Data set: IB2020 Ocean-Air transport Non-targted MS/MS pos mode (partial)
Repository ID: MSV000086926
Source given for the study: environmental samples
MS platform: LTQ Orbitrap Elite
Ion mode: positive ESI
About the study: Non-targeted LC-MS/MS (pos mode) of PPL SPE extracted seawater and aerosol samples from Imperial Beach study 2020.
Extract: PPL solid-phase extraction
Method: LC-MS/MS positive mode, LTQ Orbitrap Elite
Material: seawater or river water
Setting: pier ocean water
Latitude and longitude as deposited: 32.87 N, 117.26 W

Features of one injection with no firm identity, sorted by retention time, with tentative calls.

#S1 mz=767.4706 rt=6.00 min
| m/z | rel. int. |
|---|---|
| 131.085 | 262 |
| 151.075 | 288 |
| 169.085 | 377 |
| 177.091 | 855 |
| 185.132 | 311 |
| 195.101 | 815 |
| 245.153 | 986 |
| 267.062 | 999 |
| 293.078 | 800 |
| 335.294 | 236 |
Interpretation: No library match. No formula scored well. Low-mass fragments fit 169.085 C9H13O3+, 151.075 C9H11O2+, 131.085 C10H11+.

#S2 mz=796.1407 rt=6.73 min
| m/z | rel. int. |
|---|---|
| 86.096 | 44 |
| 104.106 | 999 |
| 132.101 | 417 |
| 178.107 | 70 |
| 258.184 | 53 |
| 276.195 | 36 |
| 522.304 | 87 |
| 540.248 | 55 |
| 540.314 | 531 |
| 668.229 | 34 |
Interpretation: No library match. No formula scored well. Low-mass fragments fit 132.101 C6H14NO2+, 104.106 C5H14NO+.

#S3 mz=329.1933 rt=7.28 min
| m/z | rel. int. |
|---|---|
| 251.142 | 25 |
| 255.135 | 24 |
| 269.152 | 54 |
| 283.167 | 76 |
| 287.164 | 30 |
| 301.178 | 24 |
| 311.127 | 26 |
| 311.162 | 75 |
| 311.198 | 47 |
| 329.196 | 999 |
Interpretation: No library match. No formula scored well.

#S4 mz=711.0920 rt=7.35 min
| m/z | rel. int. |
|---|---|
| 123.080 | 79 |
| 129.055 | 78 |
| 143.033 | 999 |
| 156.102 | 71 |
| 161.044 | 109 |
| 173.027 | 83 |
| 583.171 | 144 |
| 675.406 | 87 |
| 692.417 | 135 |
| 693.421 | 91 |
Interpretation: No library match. No formula scored well. Low-mass fragments fit 161.044 C6H9O5+, 156.102 C8H14NO2+, 143.033 C6H7O4+, 129.055 C6H9O3+, 123.080 C8H11O+.

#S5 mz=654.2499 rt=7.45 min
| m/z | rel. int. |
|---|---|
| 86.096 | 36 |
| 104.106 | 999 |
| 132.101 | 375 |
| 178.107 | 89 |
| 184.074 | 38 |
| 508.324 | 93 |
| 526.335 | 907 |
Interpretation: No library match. No formula scored well. Low-mass fragments fit 132.101 C6H14NO2+, 104.106 C5H14NO+.

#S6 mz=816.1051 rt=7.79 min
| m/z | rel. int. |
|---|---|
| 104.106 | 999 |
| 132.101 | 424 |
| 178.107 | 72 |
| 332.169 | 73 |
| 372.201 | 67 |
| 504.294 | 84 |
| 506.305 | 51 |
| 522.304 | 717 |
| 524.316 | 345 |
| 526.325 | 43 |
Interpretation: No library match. No formula scored well. Low-mass fragments fit 132.101 C6H14NO2+, 104.106 C5H14NO+.

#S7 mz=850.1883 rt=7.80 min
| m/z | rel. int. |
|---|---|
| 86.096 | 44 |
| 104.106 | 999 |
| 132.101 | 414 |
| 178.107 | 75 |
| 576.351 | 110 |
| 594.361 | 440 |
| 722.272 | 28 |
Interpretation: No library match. No formula scored well. Low-mass fragments fit 132.101 C6H14NO2+, 104.106 C5H14NO+.

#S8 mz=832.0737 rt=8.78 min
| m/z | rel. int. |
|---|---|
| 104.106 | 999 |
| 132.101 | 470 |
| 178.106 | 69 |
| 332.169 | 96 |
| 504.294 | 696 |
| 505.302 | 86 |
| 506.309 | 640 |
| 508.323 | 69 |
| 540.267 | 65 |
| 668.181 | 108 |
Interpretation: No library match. No formula scored well. Low-mass fragments fit 132.101 C6H14NO2+, 104.106 C5H14NO+.

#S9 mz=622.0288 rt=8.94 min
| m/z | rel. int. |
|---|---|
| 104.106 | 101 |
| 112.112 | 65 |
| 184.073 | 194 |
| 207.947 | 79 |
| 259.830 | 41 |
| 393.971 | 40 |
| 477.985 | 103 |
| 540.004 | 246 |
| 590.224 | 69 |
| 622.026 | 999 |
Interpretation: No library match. No formula scored well. Low-mass fragments fit 112.112 C7H14N+, 104.106 C5H14NO+.

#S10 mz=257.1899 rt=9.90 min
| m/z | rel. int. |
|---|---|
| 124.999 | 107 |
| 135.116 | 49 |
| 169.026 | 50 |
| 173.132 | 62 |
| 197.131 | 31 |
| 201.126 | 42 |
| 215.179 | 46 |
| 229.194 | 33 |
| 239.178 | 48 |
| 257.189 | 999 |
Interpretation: The ion is C18H25O+.
Annotated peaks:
135.116 C10H15+
173.132 C13H17+ (C5H8O lost)
197.131 C15H17+ (C3H8O lost)
201.126 C14H17O+ (C4H8 lost)
215.179 C16H23+ (C2H2O lost)
229.194 C17H25+ (CO lost)
239.178 C18H23+ (H2O lost)
257.189 precursor

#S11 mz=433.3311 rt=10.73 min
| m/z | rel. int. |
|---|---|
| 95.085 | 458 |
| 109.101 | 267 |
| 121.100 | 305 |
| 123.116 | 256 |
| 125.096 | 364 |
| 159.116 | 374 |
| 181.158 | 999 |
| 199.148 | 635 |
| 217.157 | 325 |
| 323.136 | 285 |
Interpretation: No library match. No formula scored well. Low-mass fragments fit 125.096 C8H13O+, 121.100 C9H13+, 109.101 C8H13+, 95.085 C7H11+.

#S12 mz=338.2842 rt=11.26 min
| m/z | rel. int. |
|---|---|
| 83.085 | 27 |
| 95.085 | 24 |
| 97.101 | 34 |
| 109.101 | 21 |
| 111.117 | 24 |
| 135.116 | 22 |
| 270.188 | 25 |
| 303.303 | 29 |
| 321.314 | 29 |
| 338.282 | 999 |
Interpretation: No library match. No formula scored well. Low-mass fragments fit 135.116 C10H15+, 111.117 C8H15+, 109.101 C8H13+, 97.101 C7H13+, 95.085 C7H11+, 83.085 C6H11+.

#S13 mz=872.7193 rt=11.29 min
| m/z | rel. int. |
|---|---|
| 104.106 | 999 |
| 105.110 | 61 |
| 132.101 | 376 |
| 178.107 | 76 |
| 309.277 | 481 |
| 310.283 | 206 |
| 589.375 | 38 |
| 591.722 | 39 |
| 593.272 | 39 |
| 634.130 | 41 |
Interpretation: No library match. No formula scored well. Low-mass fragments fit 132.101 C6H14NO2+, 104.106 C5H14NO+.

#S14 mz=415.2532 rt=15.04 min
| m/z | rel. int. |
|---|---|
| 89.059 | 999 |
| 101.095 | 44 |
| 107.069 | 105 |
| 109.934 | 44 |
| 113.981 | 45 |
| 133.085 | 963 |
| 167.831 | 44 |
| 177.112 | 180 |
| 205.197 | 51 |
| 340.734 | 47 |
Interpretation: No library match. Formula candidates: C18H39O10+ 0.28. Low-mass fragments fit 133.085 C6H13O3+, 89.059 C4H9O2+.
